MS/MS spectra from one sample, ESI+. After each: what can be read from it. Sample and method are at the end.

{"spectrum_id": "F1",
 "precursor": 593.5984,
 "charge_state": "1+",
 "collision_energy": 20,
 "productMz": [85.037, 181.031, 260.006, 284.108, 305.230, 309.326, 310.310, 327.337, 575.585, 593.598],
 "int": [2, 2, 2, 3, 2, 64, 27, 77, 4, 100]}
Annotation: [M+H]+ of C38H76N2O2; a weak lead is CCCCCCCCCCCCCCCCCC(=O)NCCNC(=O)CCCCCCCCCCCCCCCCC or something close to it. It comes off at 907 s.

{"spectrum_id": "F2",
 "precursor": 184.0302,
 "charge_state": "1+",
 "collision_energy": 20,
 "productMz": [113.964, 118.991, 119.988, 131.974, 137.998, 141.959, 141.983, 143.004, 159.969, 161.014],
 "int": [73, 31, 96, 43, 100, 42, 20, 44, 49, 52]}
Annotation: Reads as inorganic or metal-containing ion. It comes off at 908 s.

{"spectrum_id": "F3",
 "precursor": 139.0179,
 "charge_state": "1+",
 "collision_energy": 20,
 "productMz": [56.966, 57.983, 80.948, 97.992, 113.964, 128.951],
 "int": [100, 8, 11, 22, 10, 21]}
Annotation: Reads as inorganic or metal-containing ion. It comes off at 908 s.

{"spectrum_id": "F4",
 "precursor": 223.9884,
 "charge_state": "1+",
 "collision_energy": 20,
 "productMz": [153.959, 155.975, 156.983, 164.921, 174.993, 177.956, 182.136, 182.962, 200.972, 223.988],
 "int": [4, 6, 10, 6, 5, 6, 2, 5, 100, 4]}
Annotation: Reads as inorganic or metal-containing ion. It comes off at 909 s.

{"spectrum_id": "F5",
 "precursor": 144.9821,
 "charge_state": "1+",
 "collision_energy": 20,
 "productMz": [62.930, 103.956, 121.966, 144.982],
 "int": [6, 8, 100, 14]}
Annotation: Reads as inorganic or metal-containing ion. It comes off at 910 s.

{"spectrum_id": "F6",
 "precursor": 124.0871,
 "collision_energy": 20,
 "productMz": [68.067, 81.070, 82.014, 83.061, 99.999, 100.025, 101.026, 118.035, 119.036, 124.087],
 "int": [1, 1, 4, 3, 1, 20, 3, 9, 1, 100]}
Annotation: C6H10N3+; most likely C6H9N3 as [M+H]+. No structure assigned. It comes off at 912 s.

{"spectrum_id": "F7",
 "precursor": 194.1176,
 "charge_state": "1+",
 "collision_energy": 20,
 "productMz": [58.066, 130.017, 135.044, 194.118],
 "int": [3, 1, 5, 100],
 "annotation": ["C3H8N+", "", "C8H7O2+ (loss of C3H9N)", "C11H16NO2+ precursor"]}
Annotation: C11H16NO2+; most likely C11H15NO2 as [M+H]+. No structure assigned. It comes off at 914 s.
Possible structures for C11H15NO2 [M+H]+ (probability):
- 1,3-Benzodioxolylbutanamine, CCC(N)Cc1ccc2c(c1)OCO2 (28%)
- 3-[[ethyl(methyl)amino]methyl]benzoic acid, CCN(C)Cc1cccc(C(=O)O)c1 (6%)
- none of these (66%)

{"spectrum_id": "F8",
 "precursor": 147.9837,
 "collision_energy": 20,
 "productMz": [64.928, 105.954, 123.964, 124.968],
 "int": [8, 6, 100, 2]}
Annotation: Reads as inorganic or metal-containing ion. It comes off at 916 s.

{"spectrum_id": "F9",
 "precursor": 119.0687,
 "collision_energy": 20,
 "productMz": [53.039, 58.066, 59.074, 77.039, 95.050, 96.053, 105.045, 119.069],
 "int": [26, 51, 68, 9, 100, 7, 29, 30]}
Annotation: Best ion formula, uncertain: C8H8N+. The selected precursor is its M+1 isotope peak. It comes off at 917 s.

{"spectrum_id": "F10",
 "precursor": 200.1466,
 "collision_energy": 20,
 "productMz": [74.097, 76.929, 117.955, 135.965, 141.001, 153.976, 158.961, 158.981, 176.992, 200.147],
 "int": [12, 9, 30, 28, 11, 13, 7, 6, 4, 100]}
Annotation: No formula scored well. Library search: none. The spectrum may be mixed. It comes off at 920 s.

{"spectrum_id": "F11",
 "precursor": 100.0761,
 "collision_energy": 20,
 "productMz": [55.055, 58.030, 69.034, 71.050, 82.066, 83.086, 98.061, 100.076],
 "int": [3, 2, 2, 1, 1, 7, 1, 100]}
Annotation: Best ion formula, uncertain: C5H10NO+. It comes off at 922 s.

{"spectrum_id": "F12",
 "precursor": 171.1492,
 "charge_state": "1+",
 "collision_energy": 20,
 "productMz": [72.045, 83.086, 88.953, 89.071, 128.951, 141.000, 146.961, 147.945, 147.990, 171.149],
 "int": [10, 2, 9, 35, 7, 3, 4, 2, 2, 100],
 "annotation": ["C3H6NO+ (loss of C6H13N)", "C6H11+ (loss of C3H8N2O)", "", "C3H9N2O+ (loss of C6H10)", "", "", "", "", "", "C9H19N2O+ precursor"]}
Annotation: C9H19N2O+; most likely C9H18N2O as [M+H]+. No structure assigned. A better scan would help confirm this. It comes off at 925 s.
Possible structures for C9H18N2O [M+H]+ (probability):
- 3-Cyclohexyl-1,1-dimethylurea, CN(C)C(=O)NC1CCCCC1 (32%)
- none of these (68%)

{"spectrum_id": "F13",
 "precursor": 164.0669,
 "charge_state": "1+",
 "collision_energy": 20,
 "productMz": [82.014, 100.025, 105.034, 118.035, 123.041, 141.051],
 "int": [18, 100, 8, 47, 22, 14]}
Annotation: Reads as magnesium adduct ion (MgC6H10N3O+). It comes off at 926 s.

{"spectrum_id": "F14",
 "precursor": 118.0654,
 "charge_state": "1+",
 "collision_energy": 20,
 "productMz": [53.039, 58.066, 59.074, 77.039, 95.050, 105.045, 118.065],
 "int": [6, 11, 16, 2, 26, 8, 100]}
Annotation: Composition C8H8N+; not identified further. It comes off at 927 s.

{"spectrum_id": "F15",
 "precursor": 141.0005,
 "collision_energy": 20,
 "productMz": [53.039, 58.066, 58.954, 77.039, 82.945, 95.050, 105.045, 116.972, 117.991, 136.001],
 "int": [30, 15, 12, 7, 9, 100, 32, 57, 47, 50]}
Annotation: Composition C6H5O2S+; not identified further. Much of the strong signal is not assigned to this ion. It comes off at 929 s.

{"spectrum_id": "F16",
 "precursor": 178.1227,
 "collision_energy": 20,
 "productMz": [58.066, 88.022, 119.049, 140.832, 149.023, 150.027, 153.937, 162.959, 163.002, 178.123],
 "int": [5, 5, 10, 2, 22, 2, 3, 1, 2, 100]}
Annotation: Best ion formula, uncertain: C11H16NO+. It comes off at 929 s.

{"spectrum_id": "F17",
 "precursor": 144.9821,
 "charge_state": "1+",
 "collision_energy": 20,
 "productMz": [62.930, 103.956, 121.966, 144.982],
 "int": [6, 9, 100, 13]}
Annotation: Reads as inorganic or metal-containing ion. It comes off at 930 s.

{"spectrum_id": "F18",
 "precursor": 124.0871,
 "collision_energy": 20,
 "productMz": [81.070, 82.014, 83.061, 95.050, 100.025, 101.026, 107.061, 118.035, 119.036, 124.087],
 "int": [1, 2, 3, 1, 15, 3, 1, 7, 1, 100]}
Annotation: Composition C6H10N3+; not identified further. A better scan would help confirm this. It comes off at 933 s.

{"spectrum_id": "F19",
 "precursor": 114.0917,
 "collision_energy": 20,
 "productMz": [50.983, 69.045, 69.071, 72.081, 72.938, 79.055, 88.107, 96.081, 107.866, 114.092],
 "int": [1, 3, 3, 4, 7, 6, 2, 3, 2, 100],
 "annotation": ["", "", "C5H9+ (loss of CH3NO)", "C4H10N+ (loss of C2H2O)", "", "C6H7+ (loss of H2O + NH3)", "", "C6H10N+ (loss of H2O)", "", "C6H12NO+ precursor"]}
Annotation: C6H12NO+; most likely C6H11NO as [M+H]+. No structure assigned. The spectrum may be mixed. It comes off at 935 s.
Possible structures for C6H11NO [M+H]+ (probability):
- Caprolactam, OC1=NCCCCC1 (18%)
- none of these (82%)

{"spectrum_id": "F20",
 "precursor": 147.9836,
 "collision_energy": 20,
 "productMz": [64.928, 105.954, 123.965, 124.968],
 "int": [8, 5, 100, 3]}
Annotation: Reads as inorganic or metal-containing ion. It comes off at 936 s.

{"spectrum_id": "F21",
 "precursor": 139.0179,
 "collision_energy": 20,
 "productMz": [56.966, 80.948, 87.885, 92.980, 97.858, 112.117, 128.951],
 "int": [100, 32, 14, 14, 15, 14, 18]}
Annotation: Reads as inorganic or metal-containing ion. It comes off at 939 s.

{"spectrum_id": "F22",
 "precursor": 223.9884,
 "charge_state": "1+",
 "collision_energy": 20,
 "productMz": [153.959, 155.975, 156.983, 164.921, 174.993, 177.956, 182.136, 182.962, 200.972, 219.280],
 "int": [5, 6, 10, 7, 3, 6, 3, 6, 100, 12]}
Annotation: Reads as inorganic or metal-containing ion. It comes off at 940 s.

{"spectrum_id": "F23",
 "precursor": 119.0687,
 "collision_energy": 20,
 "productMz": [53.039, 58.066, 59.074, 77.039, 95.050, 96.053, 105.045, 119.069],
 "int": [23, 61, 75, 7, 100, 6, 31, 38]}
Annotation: Composition C8H8N+; not identified further. The selected precursor is its M+1 isotope peak. It comes off at 940 s.

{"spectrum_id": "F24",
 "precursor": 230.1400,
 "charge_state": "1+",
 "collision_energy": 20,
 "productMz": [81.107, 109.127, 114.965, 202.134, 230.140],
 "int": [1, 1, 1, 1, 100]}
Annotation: Composition C12H16N5+; not identified further. A better scan would help confirm this. It comes off at 941 s.

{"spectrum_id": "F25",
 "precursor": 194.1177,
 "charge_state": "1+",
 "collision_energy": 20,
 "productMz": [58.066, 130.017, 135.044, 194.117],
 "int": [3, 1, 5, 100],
 "annotation": ["C3H8N+", "", "C8H7O2+ (loss of C3H9N)", "C11H16NO2+ precursor"]}
Annotation: C11H16NO2+; most likely C11H15NO2 as [M+H]+. No structure assigned. It comes off at 945 s.
Possible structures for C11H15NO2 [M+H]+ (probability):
- 1,3-Benzodioxolylbutanamine, CCC(N)Cc1ccc2c(c1)OCO2 (34%)
- 3-[[ethyl(methyl)amino]methyl]benzoic acid, CCN(C)Cc1cccc(C(=O)O)c1 (6%)
- none of these (60%)

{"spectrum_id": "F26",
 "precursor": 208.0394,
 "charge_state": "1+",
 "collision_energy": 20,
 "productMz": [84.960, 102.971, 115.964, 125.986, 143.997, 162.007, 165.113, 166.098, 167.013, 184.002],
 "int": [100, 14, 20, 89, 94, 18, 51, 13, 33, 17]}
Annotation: Reads as calcium adduct ion (CaC7H10N3O2+). A better scan would help confirm this. It comes off at 952 s.

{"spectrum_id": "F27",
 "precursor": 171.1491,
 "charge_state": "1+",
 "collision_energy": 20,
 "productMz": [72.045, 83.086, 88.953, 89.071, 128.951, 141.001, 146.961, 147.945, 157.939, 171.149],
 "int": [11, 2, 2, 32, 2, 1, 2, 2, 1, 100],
 "annotation": ["C3H6NO+ (loss of C6H13N)", "C6H11+ (loss of C3H8N2O)", "", "C3H9N2O+ (loss of C6H10)", "", "", "", "", "", "C9H19N2O+ precursor"]}
Annotation: C9H19N2O+; most likely C9H18N2O as [M+H]+. No structure assigned. A better scan would help confirm this. It comes off at 956 s.
Possible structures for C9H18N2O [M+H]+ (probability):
- 3-Cyclohexyl-1,1-dimethylurea, CN(C)C(=O)NC1CCCCC1 (32%)
- none of these (68%)

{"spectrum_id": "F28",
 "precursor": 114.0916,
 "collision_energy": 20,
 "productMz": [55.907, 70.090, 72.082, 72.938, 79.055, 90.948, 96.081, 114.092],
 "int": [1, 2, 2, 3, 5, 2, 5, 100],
 "annotation": ["", "", "C4H10N+ (loss of C2H2O)", "", "C6H7+ (loss of H2O + NH3)", "", "C6H10N+ (loss of H2O)", "C6H12NO+ precursor"]}
Annotation: [M+H]+ of C6H11NO; best candidate, uncertain: Caprolactam, OC1=NCCCCC1. The spectrum may be mixed. It comes off at 956 s.
Possible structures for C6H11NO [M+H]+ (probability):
- Caprolactam, OC1=NCCCCC1 (63%)
- Cyclohexanone oxime, ON=C1CCCCC1 (4%)
- none of these (33%)

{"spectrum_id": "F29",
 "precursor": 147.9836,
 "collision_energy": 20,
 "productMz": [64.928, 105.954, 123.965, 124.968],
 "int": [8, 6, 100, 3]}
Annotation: Reads as inorganic or metal-containing ion. It comes off at 957 s.

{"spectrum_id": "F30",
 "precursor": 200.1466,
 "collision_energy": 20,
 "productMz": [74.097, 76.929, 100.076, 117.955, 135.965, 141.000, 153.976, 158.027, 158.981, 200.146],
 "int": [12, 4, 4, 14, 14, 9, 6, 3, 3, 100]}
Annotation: No formula scored well. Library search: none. The spectrum may be mixed. It comes off at 962 s.

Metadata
Acquired on: Thermo Q Exactive HF hybrid Orbitrap
Study design: Particulate metabolites were measured in surface seawater near the Hawaiian coast during a volcanic eruption. Stations differ in impact from lava-driven upwelling, with one station inside a phytoplankton bloom and another oligotrophic. The study asks how community metabolism differs between them.
Sample metadata: run type: pooled QC; material: Phytoplankton
Project: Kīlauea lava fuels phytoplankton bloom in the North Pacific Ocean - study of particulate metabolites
